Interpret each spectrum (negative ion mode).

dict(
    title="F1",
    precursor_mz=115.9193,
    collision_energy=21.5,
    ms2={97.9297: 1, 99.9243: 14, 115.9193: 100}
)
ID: Likely inorganic or metal-containing ion. This scan alone may not settle the call. Observed at 2058 s.

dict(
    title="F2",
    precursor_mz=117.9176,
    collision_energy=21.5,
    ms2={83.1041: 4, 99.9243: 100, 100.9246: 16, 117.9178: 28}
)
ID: Likely inorganic or metal-containing ion. This scan alone may not settle the call. The spectrum may be mixed. Observed at 2055 s.

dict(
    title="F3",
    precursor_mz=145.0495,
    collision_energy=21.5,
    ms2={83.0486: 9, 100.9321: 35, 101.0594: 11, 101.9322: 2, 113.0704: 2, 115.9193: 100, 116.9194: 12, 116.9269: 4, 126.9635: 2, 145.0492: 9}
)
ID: Likely inorganic or metal-containing ion. The spectrum may be mixed. Observed at 2054 s.

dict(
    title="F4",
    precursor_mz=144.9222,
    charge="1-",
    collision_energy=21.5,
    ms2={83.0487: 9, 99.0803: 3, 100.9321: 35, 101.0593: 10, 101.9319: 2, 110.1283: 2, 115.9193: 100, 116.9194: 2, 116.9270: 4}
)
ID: Likely inorganic or metal-containing ion. Observed at 2059 s.

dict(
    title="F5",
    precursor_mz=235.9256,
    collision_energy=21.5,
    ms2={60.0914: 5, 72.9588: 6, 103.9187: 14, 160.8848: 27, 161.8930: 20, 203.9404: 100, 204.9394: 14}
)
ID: Likely inorganic or metal-containing ion. The spectrum may be mixed. Observed at 2059 s.

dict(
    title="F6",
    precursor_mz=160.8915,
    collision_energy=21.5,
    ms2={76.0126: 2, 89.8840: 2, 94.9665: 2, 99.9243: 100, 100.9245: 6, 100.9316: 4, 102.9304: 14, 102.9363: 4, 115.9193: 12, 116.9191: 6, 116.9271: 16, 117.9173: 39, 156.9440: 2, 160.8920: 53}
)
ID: Likely inorganic or metal-containing ion. The spectrum may be mixed. Observed at 2053 s.

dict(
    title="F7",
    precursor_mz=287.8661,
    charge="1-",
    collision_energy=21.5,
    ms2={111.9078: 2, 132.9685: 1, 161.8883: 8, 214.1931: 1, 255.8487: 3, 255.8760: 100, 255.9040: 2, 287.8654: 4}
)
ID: Likely inorganic or metal-containing ion. This scan alone may not settle the call. Observed at 2058 s.

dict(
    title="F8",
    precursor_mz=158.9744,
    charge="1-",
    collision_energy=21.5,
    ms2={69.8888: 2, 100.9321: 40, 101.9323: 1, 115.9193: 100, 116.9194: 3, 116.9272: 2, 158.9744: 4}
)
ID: Likely inorganic or metal-containing ion. Observed at 2054 s.

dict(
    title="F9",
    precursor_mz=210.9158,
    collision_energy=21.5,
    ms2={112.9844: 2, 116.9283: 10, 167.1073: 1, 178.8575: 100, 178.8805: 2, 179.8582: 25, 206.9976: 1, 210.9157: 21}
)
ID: Likely inorganic or metal-containing ion. The spectrum may be mixed. Observed at 2055 s.

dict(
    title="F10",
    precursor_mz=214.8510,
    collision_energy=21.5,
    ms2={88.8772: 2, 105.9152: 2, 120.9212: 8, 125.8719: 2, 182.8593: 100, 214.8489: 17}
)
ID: Likely inorganic or metal-containing ion. The spectrum may be mixed. Observed at 2055 s.

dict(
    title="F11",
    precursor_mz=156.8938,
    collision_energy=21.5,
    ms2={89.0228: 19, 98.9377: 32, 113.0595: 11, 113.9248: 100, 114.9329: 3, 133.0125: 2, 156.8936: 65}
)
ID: Likely inorganic or metal-containing ion. The spectrum may be mixed. Observed at 2057 s.

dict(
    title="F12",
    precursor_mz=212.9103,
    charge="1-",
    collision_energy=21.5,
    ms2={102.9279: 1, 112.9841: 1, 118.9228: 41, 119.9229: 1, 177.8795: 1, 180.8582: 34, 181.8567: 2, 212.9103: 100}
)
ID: Likely inorganic or metal-containing ion. Observed at 2056 s.

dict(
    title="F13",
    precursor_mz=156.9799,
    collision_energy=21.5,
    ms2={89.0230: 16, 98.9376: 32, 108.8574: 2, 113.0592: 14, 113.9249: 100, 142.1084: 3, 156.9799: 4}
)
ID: Likely inorganic or metal-containing ion. Observed at 2057 s.

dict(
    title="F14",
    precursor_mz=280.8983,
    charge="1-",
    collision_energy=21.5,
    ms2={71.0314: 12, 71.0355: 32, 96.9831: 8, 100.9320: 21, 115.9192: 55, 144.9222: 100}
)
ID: Likely inorganic or metal-containing ion. Observed at 2058 s.

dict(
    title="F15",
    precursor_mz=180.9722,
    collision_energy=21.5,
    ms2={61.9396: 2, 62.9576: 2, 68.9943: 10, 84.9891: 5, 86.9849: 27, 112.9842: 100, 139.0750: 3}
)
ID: Likely inorganic or metal-containing ion. Observed at 2053 s.

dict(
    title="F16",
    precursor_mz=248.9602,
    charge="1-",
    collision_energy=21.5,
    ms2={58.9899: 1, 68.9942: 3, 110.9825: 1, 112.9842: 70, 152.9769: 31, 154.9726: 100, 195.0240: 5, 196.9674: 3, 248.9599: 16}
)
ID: Likely inorganic or metal-containing ion. Observed at 2056 s.

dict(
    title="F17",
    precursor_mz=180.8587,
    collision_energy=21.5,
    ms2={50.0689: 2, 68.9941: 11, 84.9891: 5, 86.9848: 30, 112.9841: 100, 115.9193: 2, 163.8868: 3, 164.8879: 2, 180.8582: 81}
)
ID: Likely inorganic or metal-containing ion. The spectrum may be mixed. Observed at 2055 s.

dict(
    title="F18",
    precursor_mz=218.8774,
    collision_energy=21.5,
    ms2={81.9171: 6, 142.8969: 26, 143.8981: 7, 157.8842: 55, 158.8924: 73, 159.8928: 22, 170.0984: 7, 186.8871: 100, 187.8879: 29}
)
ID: Likely inorganic or metal-containing ion. Observed at 2056 s.

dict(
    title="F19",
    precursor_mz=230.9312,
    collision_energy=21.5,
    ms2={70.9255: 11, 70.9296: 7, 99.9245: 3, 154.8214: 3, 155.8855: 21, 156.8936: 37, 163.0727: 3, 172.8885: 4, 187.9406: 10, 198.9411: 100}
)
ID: Likely inorganic or metal-containing ion. Observed at 2058 s.

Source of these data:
Source: Solanum lycopersicum
Mass spectrometer: Thermo Q Exactive Plus Orbitrap
Preparation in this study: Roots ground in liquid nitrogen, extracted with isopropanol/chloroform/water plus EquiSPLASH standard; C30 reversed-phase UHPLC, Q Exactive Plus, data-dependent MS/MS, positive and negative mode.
Run details: material: roots; extract: isopropanol/chloroform/methanol lipid extraction; treatment: hypoxia (48 h waterlogging); method: C30 reversed phase, negative mode; strain: Moneymaker
Dataset: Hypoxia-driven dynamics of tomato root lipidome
